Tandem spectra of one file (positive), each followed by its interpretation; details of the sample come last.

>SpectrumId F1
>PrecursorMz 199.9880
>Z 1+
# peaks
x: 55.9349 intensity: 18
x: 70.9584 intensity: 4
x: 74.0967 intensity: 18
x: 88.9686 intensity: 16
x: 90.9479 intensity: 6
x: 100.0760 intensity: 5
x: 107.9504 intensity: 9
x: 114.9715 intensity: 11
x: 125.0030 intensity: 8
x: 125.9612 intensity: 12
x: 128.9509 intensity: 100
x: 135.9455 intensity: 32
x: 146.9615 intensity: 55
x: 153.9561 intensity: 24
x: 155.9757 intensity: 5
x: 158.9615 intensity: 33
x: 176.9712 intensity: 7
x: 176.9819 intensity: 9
Reads as inorganic or metal-containing ion. tR 0.2 min.

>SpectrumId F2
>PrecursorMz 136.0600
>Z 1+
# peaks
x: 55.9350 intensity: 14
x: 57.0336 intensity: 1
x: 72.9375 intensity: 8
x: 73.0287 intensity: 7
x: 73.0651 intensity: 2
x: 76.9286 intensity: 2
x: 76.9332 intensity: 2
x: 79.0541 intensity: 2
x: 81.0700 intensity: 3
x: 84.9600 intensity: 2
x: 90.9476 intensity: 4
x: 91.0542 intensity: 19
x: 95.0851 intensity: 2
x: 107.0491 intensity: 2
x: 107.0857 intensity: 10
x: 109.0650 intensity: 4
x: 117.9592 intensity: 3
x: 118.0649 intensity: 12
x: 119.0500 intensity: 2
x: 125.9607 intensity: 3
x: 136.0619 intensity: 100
Ion formula probably C4H10NO4+. A better scan would help confirm this. tR 0.2 min.

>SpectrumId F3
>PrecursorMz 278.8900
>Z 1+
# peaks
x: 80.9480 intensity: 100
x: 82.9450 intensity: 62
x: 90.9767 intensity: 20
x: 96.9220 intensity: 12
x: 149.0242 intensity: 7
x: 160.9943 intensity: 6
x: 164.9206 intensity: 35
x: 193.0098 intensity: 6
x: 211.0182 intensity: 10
Reads as inorganic or metal-containing ion. tR 0.2 min.

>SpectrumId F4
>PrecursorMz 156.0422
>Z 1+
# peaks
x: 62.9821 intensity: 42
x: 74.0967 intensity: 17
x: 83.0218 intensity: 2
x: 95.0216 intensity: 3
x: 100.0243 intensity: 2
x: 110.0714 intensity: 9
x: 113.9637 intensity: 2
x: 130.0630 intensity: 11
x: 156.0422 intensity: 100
Ion formula probably C3H11NO4P+. A better scan would help confirm this. tR 0.2 min.

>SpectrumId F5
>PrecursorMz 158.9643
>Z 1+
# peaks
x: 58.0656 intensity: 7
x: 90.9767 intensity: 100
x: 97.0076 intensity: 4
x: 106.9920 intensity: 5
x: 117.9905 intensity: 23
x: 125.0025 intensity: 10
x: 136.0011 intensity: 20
Reads as inorganic or metal-containing ion. A better scan would help confirm this. tR 0.2 min.

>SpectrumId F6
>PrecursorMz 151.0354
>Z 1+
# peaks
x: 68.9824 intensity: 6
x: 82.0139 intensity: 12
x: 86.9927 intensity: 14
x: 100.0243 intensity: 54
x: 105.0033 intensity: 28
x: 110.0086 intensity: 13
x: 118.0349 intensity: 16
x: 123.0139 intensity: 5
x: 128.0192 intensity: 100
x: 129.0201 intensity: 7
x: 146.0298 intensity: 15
Reads as magnesium adduct ion (MgC5H7N2O2+). tR 0.3 min.

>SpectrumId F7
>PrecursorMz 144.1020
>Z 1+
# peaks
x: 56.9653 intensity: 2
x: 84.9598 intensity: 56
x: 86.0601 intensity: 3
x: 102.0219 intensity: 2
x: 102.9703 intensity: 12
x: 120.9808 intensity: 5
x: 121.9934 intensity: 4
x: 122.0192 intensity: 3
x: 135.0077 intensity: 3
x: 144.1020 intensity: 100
Ion formula C7H14NO2+; adduct and structure open. A better scan would help confirm this. tR 0.3 min.

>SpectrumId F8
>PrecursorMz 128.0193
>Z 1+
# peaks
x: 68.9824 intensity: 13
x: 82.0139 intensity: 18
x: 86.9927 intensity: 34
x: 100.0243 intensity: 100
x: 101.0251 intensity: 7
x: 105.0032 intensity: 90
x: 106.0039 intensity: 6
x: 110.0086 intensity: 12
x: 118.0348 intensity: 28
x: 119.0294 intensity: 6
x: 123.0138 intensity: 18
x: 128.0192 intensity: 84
Reads as magnesium adduct ion (MgC3H6NO3+). tR 0.3 min.

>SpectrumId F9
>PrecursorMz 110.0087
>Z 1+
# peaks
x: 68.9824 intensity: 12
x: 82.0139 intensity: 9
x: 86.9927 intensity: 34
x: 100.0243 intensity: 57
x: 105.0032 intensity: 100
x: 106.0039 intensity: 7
Reads as magnesium adduct ion (MgC3H4NO2+). tR 0.3 min.

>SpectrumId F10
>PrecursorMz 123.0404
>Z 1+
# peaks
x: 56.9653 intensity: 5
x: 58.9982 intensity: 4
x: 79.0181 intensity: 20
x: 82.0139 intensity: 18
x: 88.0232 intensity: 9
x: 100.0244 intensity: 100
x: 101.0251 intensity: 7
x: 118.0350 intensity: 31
Reads as magnesium adduct ion (MgC4H7N2O+). tR 0.3 min.

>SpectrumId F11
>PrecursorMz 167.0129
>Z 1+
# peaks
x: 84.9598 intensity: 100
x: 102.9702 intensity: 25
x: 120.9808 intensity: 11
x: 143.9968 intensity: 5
Reads as inorganic or metal-containing ion. tR 0.3 min.

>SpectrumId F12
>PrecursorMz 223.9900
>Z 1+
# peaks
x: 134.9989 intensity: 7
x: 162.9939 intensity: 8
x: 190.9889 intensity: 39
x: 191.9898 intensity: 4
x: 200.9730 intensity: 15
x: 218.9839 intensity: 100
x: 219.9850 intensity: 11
Reads as metal adduct ion. tR 0.3 min.

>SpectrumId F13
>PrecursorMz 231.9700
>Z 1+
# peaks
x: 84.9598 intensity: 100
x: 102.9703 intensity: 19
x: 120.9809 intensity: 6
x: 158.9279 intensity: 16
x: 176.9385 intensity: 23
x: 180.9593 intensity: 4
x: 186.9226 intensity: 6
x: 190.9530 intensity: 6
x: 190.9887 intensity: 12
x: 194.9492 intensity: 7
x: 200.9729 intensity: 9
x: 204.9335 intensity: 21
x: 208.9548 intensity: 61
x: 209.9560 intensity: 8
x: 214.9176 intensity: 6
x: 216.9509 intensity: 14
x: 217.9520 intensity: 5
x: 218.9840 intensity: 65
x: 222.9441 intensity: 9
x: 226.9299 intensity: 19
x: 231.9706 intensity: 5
Reads as inorganic or metal-containing ion. tR 0.3 min.

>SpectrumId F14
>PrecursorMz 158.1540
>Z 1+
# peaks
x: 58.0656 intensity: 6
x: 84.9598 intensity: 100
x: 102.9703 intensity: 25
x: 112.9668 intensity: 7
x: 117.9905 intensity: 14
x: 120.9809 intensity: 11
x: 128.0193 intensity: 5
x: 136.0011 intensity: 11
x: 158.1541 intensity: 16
Ion formula probably C9H20NO+. Much of the strong signal is not assigned to this ion. tR 0.3 min.

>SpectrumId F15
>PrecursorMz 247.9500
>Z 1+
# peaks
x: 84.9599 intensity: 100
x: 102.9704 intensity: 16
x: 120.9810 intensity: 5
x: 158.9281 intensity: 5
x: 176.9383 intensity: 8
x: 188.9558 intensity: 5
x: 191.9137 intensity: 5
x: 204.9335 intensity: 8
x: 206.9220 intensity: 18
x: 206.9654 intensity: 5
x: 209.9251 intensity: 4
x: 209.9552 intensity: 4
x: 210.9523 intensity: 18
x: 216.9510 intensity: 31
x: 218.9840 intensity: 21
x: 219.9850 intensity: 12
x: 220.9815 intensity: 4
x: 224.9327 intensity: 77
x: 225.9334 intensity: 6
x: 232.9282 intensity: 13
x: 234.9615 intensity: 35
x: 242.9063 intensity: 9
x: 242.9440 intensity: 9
Reads as inorganic or metal-containing ion. tR 0.3 min.

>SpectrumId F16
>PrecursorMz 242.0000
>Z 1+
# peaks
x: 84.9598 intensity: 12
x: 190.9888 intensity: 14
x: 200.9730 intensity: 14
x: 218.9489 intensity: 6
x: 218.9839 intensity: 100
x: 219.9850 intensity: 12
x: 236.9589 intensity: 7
Reads as inorganic or metal-containing ion. tR 0.3 min.

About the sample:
Source given for the study: environmental samples
Mass spectrometer: Q Exactive
Preparation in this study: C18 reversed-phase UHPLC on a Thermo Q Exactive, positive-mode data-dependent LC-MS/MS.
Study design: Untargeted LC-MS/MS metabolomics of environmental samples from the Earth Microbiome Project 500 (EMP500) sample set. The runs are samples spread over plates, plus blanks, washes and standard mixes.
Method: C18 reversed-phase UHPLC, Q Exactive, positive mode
Project: EMP 500 Metabolomics
